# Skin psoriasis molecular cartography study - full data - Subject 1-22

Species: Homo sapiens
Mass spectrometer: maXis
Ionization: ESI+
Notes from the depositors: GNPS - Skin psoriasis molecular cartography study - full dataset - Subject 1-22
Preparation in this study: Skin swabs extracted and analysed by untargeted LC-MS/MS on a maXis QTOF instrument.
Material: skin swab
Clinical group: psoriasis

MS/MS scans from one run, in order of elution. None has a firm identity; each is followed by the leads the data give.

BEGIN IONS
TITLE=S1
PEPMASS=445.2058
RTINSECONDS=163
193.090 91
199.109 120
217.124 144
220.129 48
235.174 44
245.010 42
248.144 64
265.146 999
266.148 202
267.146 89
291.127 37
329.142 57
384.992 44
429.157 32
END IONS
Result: The ion is C21H33O10+. A better scan would help confirm this.

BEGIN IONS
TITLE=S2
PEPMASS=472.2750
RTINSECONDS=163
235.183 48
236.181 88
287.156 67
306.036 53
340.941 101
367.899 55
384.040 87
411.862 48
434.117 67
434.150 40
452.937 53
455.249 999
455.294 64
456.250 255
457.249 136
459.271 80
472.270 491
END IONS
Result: Ion formula probably C33H34N3+.
Peaks: 455.249: C33H31N2+ (NH3 lost); 457.249: C32H31N3+•; 472.270: precursor
Possible structures for C33H33N3 [M+H]+ (probability): C=C(C)c1cc(-c2ccc3c(c2)N(C)c2cc(-c4ccc(C)c(C(C)=N)c4)ccc2C3)ccc1NC: 0.15; other: 0.85

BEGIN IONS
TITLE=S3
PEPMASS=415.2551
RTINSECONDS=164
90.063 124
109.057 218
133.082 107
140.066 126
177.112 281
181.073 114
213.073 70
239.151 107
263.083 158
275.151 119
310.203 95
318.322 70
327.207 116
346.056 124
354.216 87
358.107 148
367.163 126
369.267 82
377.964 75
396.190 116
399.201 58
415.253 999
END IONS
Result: The ion is C18H39O10+. A better scan would help confirm this. Much of the strong signal is not assigned to this ion.

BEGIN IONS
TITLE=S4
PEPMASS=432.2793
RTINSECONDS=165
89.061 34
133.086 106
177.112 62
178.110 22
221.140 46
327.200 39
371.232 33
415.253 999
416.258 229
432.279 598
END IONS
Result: Likely Nonaethylene glycol, OCCOCCOCCOCCOCCOCCOCCOCCOCCO (C18H38O10, [M+NH4]+).
Peaks: 133.086: C6H13O3+ (piece *CCOCCOCCO); 177.112: C8H17O4+ (piece *CCOCCOCCOCCO); 415.253: C18H39O10+ (NH3 lost); 432.279: precursor
Possible structures for C18H38O10 [M+NH4]+ (probability): Nonaethylene glycol, OCCOCCOCCOCCOCCOCCOCCOCCOCCO: 0.86; other: 0.14

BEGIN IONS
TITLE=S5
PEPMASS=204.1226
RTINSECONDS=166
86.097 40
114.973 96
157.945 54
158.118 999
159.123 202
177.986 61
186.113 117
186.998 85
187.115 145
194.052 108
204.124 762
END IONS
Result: The ion is C9H18NO4+. A better scan would help confirm this.
Peaks: 86.097: C5H12N+; 158.118: C8H16NO2+ (CH2O2 lost); 186.113: C9H16NO3+ (H2O lost); 204.124: precursor

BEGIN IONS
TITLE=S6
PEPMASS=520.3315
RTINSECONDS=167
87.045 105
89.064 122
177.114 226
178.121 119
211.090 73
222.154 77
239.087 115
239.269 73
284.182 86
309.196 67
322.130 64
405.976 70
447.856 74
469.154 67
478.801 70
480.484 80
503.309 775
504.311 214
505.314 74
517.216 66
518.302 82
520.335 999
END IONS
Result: Ion formula probably C22H50NO12+. A better scan would help confirm this.

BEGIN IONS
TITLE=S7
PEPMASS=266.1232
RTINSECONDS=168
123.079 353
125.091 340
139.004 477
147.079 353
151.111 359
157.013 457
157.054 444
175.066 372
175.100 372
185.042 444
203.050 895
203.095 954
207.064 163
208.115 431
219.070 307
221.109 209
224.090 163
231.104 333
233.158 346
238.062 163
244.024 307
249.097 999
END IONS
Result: The ion is C10H20NO7+. A better scan would help confirm this. Much of the strong signal is not assigned to this ion.

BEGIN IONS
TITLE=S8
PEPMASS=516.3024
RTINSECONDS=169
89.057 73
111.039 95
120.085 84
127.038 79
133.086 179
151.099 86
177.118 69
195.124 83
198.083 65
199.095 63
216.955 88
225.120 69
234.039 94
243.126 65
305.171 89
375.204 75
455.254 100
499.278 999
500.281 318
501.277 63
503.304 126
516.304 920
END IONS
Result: Small ions: 133.086 C6H13O3+. Possible markers: 133.086 (polyethylene glycol unit). Formula candidates: C26H43N3NaO6+, score 0.13. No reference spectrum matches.

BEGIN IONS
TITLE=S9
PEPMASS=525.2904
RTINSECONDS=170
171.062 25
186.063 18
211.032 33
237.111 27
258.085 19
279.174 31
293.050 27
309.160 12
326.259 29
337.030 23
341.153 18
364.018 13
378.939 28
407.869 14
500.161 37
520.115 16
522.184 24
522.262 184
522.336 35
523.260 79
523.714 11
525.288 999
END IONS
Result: Ion formula probably C22H46NaO12+. Another ion of the same compound would help confirm this.

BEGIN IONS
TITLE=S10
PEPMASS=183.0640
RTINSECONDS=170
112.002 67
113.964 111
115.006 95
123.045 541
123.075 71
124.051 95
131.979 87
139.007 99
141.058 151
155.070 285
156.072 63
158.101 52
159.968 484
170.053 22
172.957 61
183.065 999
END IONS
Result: C9H11O4+; most likely C9H10O4 as [M+H]+. No structure assigned.

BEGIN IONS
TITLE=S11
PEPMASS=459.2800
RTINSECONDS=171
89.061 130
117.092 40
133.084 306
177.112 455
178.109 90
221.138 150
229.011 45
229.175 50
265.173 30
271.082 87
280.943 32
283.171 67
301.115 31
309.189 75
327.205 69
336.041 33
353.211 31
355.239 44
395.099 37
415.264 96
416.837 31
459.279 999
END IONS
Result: Likely decaethylene glycol, OCCOCCOCCOCCOCCOCCOCCOCCOCCOCCO (C20H42O11, [M+H]+). Likely class: Organooxygen compounds.
Peaks: 89.061: C4H9O2+ (piece *CCOCCO); 117.092: C6H13O2+; 177.112: C8H17O4+ (piece *CCOCCOCCOCCO); 221.138: C10H21O5+ (piece *CCOCCOCCOCCOCCO); 301.115: C10H21O10+; 309.189: C14H29O7+ (piece *CCOCCOCCOCCOCCOCCOCCO); 459.279: precursor
Possible structures for C20H42O11 [M+H]+ (probability): decaethylene glycol, OCCOCCOCCOCCOCCOCCOCCOCCOCCOCCO: 0.82; COC(COCCOCCOCCOCCOCCOCCOCCOCCO)OC: 0.07; CCOC(O)COCCOCCOCCOCCOCCOCCOCCOCCO: 0.03; other: 0.08

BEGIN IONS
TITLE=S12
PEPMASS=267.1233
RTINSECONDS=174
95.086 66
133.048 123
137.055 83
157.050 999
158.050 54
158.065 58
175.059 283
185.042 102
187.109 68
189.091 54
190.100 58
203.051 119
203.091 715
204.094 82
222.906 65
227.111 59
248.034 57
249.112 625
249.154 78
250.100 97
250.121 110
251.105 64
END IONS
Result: Ion formula probably C14H19O5+. Another ion of the same compound would help confirm this.
Peaks: 95.086: C7H11+; 133.048: C5H9O4+; 157.050: C7H9O4+; 175.059: C7H11O5+ (C7H8 lost); 189.091: C12H13O2+ (C2H6O3 lost); 203.091: C9H15O5+ (C5H4 lost); 249.112: C14H17O4+ (H2O lost); 250.121: C14H18O4+•

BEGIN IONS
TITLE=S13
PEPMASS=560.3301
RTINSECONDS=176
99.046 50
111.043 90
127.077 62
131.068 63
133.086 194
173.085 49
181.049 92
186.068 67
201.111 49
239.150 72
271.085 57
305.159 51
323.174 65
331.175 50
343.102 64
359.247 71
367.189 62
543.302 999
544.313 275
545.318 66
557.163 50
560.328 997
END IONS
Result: Neutral losses: NH3 to 543.302. Formula candidates: C30H46N3O7+, score 0.33. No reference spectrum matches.

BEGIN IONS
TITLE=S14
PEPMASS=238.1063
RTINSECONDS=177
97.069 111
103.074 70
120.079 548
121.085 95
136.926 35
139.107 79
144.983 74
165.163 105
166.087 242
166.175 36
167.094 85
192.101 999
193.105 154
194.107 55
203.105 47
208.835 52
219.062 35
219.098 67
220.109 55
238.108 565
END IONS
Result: Tentatively N-lactoyl-phenylalanine, CC(O)C(=O)NC(Cc1ccccc1)C(=O)O (C12H15NO4, [M+H]+). Likely class: Carboxylic acids and derivatives. A better scan would help confirm this.
Peaks: 103.074: C5H11O2+; 120.079: C8H10N+; 166.087: C9H12NO2+ (C3H4O2 lost); 192.101: C11H14NO2+ (CH2O2 lost); 238.108: precursor
Possible structures for C12H15NO4 [M+H]+ (probability): N-lactoyl-phenylalanine, CC(O)C(=O)NC(Cc1ccccc1)C(=O)O: 0.57; 3-hydroxypropionyl phenylalanine, O=C(CCO)NC(Cc1ccccc1)C(=O)O: 0.06; other: 0.37

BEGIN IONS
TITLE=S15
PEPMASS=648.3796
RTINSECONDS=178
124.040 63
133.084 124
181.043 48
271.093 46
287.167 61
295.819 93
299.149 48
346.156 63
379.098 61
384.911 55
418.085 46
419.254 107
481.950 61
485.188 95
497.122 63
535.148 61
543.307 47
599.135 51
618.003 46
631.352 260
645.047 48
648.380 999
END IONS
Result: The ion is C28H58NO15+. A better scan would help confirm this.

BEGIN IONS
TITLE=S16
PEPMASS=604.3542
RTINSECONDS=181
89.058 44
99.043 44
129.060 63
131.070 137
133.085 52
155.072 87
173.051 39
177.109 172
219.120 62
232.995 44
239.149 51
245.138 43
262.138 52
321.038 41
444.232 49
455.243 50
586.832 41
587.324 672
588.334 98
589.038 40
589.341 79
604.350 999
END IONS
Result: C26H54NO14+; most likely C26H50O14 as [M+NH4]+. No structure assigned. A better scan would help confirm this.
Peaks: 89.058: C4H9O2+; 99.043: C5H7O2+; 131.070: C6H11O3+; 133.085: C6H13O3+; 155.072: C11H9N+•; 239.149: C10H23O6+; 245.138: C12H21O5+; 587.324: C26H51O14+ (NH3 lost); 604.350: precursor
Possible structures for C26H50O14 [M+NH4]+ (probability): OCCOCCOCCOCCOCCOC1COC2C(OCCOCCOCCOCCOCCO)COC12 (in silico): 0.08; O=C(CCCCC(=O)OCCOCCOCCOCCOCCO)OCCOCCOCCOCCOCCO (in silico): 0.03; other: 0.89

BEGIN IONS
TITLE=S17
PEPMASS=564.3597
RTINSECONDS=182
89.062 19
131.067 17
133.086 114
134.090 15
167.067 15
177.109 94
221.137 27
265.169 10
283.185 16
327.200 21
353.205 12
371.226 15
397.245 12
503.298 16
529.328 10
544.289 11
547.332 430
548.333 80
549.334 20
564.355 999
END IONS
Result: Likely dodecaethylene glycol, OCCOCCOCCOCCOCCOCCOCCOCCOCCOCCOCCOCCO (C24H50O13, [M+NH4]+). Likely class: Organooxygen compounds. A better scan would help confirm this.
Peaks: 133.086: C6H13O3+ (piece *CCOCCOCCO); 221.137: C10H21O5+ (piece *CCOCCOCCOCCOCCO); 327.200: C14H31O8+ (piece *OCCOCCOCCOCCOCCOCCOCCO); 547.332: C24H51O13+ (NH3 lost); 564.355: precursor
Possible structures for C24H50O13 [M+NH4]+ (probability): dodecaethylene glycol, OCCOCCOCCOCCOCCOCCOCCOCCOCCOCCOCCOCCO: 0.80; other: 0.20

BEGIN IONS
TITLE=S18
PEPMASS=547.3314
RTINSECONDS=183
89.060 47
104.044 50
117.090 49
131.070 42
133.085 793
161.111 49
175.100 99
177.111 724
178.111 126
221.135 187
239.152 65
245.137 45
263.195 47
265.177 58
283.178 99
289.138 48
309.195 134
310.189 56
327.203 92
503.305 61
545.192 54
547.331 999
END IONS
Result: Likely dodecaethylene glycol, OCCOCCOCCOCCOCCOCCOCCOCCOCCOCCOCCOCCO (C24H50O13, [M+H]+). Likely class: Organooxygen compounds.
Peaks: 89.060: C4H9O2+ (piece *CCOCCO); 117.090: C6H13O2+; 131.070: C6H11O3+; 133.085: C6H13O3+ (piece *CCOCCOCCO); 177.111: C8H17O4+ (piece *CCOCCOCCOCCO); 245.137: C12H21O5+; 265.177: C16H25O3+; 503.305: C22H47O12+ (C2H4O lost); 547.331: precursor
Possible structures for C24H50O13 [M+H]+ (probability): dodecaethylene glycol, OCCOCCOCCOCCOCCOCCOCCOCCOCCOCCOCCOCCO: 0.79; OCCOCCOCCOCCOCCOCCCCOCCOCCOCCOCCOCCOO: 0.07; other: 0.14

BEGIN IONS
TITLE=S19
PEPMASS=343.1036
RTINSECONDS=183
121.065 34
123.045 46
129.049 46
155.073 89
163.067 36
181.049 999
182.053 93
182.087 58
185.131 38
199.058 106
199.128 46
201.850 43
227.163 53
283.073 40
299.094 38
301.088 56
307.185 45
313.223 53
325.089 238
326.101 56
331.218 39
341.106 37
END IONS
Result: Ion formula probably C15H19O9+.
Peaks: 181.049: C9H9O4+; 325.089: C15H17O8+ (H2O lost)

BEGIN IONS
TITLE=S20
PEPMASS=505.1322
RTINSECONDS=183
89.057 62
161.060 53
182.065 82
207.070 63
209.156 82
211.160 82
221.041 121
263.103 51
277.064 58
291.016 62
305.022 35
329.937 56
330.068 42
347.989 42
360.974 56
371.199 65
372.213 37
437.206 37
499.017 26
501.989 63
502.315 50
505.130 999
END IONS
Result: Ion formula probably C22H26NaO12+. A better scan would help confirm this.

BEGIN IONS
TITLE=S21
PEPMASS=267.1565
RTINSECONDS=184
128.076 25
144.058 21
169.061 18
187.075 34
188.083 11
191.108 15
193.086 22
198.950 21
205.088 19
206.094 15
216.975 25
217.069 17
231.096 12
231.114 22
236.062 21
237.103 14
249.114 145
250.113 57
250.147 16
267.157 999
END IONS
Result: The ion is C13H24NaO4+. A better scan would help confirm this.

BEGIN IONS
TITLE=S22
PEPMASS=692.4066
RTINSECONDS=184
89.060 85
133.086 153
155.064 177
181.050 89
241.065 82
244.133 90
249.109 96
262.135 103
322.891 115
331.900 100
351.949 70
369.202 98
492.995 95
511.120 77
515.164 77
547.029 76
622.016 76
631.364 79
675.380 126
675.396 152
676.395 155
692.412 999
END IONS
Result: Neutral losses: NH3 to 675.380. Small ions: 133.086 C6H13O3+, 89.060 C4H9O2+. Possible markers: 133.086 (polyethylene glycol unit), 89.060 (polyethylene glycol unit). No formula scored well. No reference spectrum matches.
